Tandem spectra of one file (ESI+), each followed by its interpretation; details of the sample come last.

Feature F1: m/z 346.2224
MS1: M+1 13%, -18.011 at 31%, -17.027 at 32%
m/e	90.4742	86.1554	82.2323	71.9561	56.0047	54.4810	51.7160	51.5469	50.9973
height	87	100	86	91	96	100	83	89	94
Best ion formula, uncertain: C17H32NO6+. This scan alone may not settle the call. Much of the strong signal is not assigned to this ion. Retention time: 3.5 min. Collision energy 30.

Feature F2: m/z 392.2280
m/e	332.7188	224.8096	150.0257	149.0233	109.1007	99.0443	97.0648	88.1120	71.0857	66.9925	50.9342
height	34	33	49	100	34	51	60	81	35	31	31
annotation	-	-	-	C8H5O3+	C8H13+	C5H7O2+	C6H9O+	C5H14N+	C5H11+	-	-
Best ion formula, uncertain: C18H34NO8+. This scan alone may not settle the call. Confidence 0.73. The spectrum may be mixed. Retention time: 3.5 min. Collision energy 30.

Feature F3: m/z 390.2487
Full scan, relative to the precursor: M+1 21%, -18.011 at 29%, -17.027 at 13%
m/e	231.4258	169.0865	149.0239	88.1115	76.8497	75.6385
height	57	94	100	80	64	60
annotation	-	C9H13O3+	C8H5O3+	C5H14N+	-	-
Best ion formula, uncertain: C19H36NO7+. This scan alone may not settle the call. Confidence 0.90. Retention time: 3.5 min. Collision energy 30.

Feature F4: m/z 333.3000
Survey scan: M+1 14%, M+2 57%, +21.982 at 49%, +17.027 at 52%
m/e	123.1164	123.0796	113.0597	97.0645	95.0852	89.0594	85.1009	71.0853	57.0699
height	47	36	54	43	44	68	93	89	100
annotation	C9H15+	C8H11O+	C6H9O2+	C6H9O+	C7H11+	-	C6H13+	C5H11+	C4H9+
[M+H]+ of C19H40O4; a weak lead is 2-[2-(2-tridecoxyethoxy)ethoxy]ethanol, CCCCCCCCCCCCCOCCOCCOCCO or something close to it. Class: Organooxygen compounds. Confidence 0.59. Retention time: 3.5 min. Collision energy 30.
Ranked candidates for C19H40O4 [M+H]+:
0.59 2-[2-(2-tridecoxyethoxy)ethoxy]ethanol, CCCCCCCCCCCCCOCCOCCOCCO
0.41 none of these

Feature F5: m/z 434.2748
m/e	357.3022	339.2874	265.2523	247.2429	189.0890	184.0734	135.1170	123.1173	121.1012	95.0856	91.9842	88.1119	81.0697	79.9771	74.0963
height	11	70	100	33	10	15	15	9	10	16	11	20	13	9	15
annotation	-	-	C18H33O+	-	-	C9H12O4+•	C10H15+	C9H15+	C9H13+	C7H11+	-	-	C6H9+	-	-
Best ion formula, uncertain: C21H40NO8+. This spectrum alone may not be enough to confirm it. Confidence 0.71. The spectrum may be mixed. Retention time: 3.5 min. Collision energy 30.

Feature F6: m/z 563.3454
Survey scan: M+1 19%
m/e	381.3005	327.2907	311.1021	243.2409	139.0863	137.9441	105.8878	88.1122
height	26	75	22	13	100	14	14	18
Fragments with one fitting formula: 139.0863 C7H11N2O+, 88.1122 C5H14N+. Retention time: 3.5 min. Collision energy 30.

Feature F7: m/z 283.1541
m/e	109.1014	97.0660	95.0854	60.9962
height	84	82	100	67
annotation	C8H13+	-	C7H11+	-
Best ion formula, uncertain: C15H23O5+. This scan alone may not settle the call. Confidence 0.85. The spectrum may be mixed. Retention time: 3.5 min. Collision energy 30.

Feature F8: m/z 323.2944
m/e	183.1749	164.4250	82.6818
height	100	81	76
Best ion formula, uncertain: C21H39O2+. This scan alone may not settle the call. Much of the strong signal is not assigned to this ion. The spectrum may be mixed. Retention time: 3.5 min. Collision energy 30.

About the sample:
Organism: Caenorhabditis elegans
Acquired on: Thermo Orbitrap ID-X Tribrid
Genotype: osm-8(dr170) mutant
Method: positive mode lipidomics, C18
Material: whole worms (day 1 adults)
Medium: NGM plates with OP50, 51 mM NaCl
Time: day 1 adult
Sample: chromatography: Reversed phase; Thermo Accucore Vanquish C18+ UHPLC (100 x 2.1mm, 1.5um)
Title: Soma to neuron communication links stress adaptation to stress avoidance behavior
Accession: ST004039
